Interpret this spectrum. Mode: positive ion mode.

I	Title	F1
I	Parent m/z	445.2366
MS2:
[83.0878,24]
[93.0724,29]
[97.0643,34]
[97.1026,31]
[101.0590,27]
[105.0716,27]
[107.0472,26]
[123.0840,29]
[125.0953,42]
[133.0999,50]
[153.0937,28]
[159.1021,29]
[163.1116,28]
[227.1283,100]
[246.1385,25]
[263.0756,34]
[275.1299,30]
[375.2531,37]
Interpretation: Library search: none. No confident formula. Fragments with one fitting formula: 159.1021 C8H15O3+. tR 4.0 min.

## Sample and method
Species: Homo sapiens
Mass spectrometer: maXis
Preparation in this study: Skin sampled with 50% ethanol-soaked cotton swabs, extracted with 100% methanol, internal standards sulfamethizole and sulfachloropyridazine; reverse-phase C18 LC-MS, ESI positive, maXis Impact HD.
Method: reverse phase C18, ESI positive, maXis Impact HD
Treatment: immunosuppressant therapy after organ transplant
Clinical group: transplant recipients, chronic illness
Extract: methanol 100%
Study: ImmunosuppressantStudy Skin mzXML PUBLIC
